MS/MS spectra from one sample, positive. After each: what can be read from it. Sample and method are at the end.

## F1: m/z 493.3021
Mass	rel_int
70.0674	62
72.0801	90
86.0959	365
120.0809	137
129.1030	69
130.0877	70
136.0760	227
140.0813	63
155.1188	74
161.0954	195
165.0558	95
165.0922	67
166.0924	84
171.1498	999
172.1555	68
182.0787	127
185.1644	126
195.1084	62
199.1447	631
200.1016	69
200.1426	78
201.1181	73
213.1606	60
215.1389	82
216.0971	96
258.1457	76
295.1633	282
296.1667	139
Tentative composition C25H41N4O6+. Elutes at 3.3 min.
Peak formulas, by exact mass: 258.1457 = C11H20N3O4+; 216.0971 = C8H14N3O4+; 215.1389 = C10H19N2O3+; 213.1606 = C11H21N2O2+; 200.1426 = C14H18N+; 199.1447 = C10H19N2O2+; 195.1084 = C5H15N4O4+; 185.1644 = C10H21N2O+; 171.1498 = C9H19N2O+; 161.0954 = C11H13O+; 155.1188 = C8H15N2O+; 140.0813 = C6H10N3O+; 136.0760 = C8H10NO+; 129.1030 = C6H13N2O+; 120.0809 = C8H10N+; 86.0959 = C5H12N+; 72.0801 = C4H10N+

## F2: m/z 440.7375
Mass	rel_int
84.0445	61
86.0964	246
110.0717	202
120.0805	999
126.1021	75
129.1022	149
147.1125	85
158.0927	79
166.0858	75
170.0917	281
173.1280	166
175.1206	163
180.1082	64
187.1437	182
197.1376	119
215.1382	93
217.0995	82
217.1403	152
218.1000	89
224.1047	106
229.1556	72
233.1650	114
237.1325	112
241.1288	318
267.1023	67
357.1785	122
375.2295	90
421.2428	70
Small ions: 158.0927 C6H12N3O2+, 147.1125 C6H15N2O2+, 129.1022 C6H13N2O+, 126.1021 C6H12N3+, 120.0805 C8H10N+, 110.0717 C5H8N3+, 86.0964 C5H12N+, 84.0445 C4H6NO+. Often a marker: 120.0805 (phenylalanine immonium), 110.0717 (histidine immonium), 86.0964 (leucine or isoleucine immonium); isomers are possible. Elutes at 3.5 min.

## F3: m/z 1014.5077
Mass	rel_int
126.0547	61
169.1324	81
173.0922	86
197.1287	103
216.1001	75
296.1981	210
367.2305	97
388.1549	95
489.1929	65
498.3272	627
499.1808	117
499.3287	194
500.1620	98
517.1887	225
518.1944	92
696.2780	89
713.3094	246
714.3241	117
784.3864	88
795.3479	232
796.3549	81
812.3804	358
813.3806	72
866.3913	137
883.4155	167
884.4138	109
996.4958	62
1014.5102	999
Small ions: 173.0922 C7H13N2O3+, 126.0547 C6H8NO2+. Elutes at 3.5 min.

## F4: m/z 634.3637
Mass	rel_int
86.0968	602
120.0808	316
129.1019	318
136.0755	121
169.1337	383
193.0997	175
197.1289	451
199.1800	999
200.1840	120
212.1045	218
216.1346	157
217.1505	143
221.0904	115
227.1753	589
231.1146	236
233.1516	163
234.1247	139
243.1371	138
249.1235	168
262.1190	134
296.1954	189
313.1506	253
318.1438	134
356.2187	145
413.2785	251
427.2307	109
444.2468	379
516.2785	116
Tentative composition C31H49N6O8+. What was isolated is the M+1 isotope of that ion. Elutes at 3.5 min.

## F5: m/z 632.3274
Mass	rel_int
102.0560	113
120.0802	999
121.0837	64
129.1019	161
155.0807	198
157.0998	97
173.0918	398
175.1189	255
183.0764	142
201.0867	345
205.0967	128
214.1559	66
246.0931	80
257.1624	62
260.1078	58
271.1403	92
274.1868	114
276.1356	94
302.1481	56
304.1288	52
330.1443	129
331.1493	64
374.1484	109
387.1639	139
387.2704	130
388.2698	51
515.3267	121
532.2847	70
Small ions: 173.0918 C7H13N2O3+, 129.1019 C6H13N2O+. Elutes at 3.6 min.

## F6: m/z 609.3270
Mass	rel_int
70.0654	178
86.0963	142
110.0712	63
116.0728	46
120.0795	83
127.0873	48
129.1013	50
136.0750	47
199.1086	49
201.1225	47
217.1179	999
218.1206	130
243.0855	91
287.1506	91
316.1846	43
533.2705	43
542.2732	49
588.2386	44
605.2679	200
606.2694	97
Small ions: 110.0712 C5H8N3+, 86.0963 C5H12N+, 70.0654 C4H8N+. Often a marker: 70.0654 (proline immonium); isomers are possible. Elutes at 3.6 min.

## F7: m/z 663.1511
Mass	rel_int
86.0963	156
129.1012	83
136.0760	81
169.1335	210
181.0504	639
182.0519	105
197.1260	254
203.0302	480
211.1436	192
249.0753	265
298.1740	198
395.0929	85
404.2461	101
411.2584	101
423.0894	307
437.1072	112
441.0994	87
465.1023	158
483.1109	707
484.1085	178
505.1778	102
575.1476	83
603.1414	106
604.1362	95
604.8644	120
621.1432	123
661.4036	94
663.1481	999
Small ions: 169.1335 C9H17N2O+, 136.0760 C8H10NO+, 86.0963 C5H12N+. Often a marker: 86.0963 (leucine or isoleucine immonium); isomers are possible. Elutes at 3.7 min.

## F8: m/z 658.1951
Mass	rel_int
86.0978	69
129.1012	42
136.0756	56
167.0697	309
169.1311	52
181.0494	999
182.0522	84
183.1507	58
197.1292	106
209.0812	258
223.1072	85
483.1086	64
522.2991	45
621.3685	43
Tentative composition C28H36NO17+. This scan alone may not settle the call. Elutes at 3.8 min.
Peak formulas, by exact mass: 209.0812 = C11H13O4+; 181.0494 = C9H9O4+; 167.0697 = C9H11O3+; 136.0756 = C8H10NO+

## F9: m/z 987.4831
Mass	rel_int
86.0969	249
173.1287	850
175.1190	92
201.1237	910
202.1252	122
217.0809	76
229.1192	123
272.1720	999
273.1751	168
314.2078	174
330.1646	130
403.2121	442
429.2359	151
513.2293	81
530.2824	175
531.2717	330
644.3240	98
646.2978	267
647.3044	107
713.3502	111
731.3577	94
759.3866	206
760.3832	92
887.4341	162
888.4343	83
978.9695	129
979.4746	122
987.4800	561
Small ions: 173.1287 C8H17N2O2+, 86.0969 C5H12N+. Often a marker: 86.0969 (leucine or isoleucine immonium); isomers are possible. Elutes at 3.8 min.

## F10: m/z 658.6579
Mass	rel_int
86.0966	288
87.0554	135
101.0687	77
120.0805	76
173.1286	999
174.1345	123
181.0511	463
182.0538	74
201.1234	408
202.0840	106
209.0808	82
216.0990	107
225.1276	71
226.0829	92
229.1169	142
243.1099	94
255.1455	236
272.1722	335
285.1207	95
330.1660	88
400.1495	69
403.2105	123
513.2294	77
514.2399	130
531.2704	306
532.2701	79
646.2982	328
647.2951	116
Small ions: 173.1286 C8H17N2O2+, 120.0805 C8H10N+, 87.0554 C3H7N2O+, 86.0966 C5H12N+. Elutes at 3.8 min.

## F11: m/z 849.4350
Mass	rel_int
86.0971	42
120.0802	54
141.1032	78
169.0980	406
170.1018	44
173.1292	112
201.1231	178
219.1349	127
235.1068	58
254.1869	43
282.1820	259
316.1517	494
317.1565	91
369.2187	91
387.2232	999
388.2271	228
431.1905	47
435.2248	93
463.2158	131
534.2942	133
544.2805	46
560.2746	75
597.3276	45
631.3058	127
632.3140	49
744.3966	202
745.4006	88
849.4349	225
Ion C39H61N8O13+, likely [M+H]+ of C39H60N8O13; structure open. Class: Polypeptides. Elutes at 3.9 min.
Peak formulas, by exact mass: 849.4349 = C39H61N8O13+ precursor; 632.3140 = C27H46N5O12+; 431.1905 = C20H31O10+; 369.2187 = C22H29N2O3+; 316.1517 = C14H18N7O2+; 282.1820 = C14H24N3O3+; 254.1869 = C13H24N3O2+; 201.1231 = C9H17N2O3+; 173.1292 = C8H17N2O2+; 169.0980 = C8H13N2O2+; 141.1032 = C7H13N2O+; 120.0802 = C8H10N+; 86.0971 = C5H12N+

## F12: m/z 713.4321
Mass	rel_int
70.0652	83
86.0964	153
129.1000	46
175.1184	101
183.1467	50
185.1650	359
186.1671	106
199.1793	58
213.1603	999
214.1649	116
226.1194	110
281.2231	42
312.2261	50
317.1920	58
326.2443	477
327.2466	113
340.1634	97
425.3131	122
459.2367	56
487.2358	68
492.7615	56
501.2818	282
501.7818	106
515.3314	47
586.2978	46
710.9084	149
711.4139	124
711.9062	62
Small ions: 86.0964 C5H12N+, 70.0652 C4H8N+. Often a marker: 86.0964 (leucine or isoleucine immonium); isomers are possible. Elutes at 3.9 min.

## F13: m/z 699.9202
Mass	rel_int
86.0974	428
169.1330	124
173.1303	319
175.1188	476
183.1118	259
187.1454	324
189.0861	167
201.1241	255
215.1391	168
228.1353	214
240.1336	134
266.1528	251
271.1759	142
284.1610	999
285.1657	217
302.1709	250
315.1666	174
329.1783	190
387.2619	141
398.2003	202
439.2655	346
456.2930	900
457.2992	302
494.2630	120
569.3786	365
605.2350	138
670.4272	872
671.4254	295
Unknown. Elutes at 4.0 min.

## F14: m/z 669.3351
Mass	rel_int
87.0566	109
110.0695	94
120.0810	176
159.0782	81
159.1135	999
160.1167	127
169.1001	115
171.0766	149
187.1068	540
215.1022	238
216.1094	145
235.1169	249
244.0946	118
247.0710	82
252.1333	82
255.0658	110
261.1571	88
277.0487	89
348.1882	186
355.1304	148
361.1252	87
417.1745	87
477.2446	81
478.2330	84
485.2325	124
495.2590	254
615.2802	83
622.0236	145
Small ions: 171.0766 C7H11N2O3+, 120.0810 C8H10N+. Often a marker: 120.0810 (phenylalanine immonium); isomers are possible. Elutes at 4.0 min.

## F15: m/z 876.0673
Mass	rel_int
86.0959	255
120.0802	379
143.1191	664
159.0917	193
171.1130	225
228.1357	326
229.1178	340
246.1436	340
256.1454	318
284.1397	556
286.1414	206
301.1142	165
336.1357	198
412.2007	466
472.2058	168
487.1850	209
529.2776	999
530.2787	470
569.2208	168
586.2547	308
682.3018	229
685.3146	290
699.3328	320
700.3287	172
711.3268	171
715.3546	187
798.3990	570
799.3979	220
Small ions: 171.1130 C8H15N2O2+, 159.0917 C10H11N2+. Often a marker: 159.0917 (tryptophan immonium); isomers are possible. Elutes at 4.2 min.

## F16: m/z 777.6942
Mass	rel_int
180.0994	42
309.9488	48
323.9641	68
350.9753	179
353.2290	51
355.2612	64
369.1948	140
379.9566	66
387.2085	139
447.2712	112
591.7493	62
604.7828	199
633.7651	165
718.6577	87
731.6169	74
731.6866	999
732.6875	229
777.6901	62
Ion formula C47H94NaO6+; adduct and structure open. This scan alone may not settle the call. Elutes at 4.8 min.

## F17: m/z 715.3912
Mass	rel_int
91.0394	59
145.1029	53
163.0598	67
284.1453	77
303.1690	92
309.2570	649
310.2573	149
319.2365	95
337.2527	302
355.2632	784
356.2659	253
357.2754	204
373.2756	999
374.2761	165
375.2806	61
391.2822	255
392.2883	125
Ion C36H59O14+, likely [M+H]+ of C36H58O14; structure open. Elutes at 4.9 min.

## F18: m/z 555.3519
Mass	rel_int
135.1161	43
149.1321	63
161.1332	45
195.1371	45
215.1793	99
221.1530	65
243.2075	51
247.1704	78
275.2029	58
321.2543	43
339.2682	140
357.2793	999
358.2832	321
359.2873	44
[M+H]+ of C30H50O9; a weak lead is CC(CCC(=O)O)C1CCC2C3CCC4CC(OC5OC(CO)C(O)C(O)C5O)CCC4(C)C3CC(O)C12C or something close to it. Class: Steroids and steroid derivatives. Elutes at 5.1 min.
Peak formulas, by exact mass: 357.2793 = C24H37O2+ loss of C6H14O7; 247.1704 = C16H23O2+; 221.1530 = C14H21O2+; 215.1793 = C16H23+; 195.1371 = C12H19O2+; 161.1332 = C12H17+; 149.1321 = C11H17+; 135.1161 = C10H15+
Structure candidates for C30H50O9 [M+H]+, most likely first: 15% CC(CCC(=O)O)C1CCC2C3CC(OC4OC(CO)C(O)C(O)C4O)C4CC(O)CCC4(C)C3CCC12C; 9% CC(CCC(=O)O)C1CCC2C3CCC4CC(OC5OC(CO)C(O)C(O)C5O)CCC4(C)C3CC(O)C12C; 6% chenodeoxycholic acid-3-O-glucoside, CC(CCC(=O)O)C1CCC2C3C(O)CC4CC(OC5OC(CO)C(O)C(O)C5O)CCC4(C)C3CCC12C; 70% other

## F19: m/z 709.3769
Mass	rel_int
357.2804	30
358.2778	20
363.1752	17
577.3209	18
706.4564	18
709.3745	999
Tentative composition C35H58NaO13+. This ion alone may not settle the call. Elutes at 5.2 min.

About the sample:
Source: Acinonyx jubatus
MS platform: maXis
Material: feces
Time: DAY 102
Method: C18 positive ESI maXis
Health: healthy
Data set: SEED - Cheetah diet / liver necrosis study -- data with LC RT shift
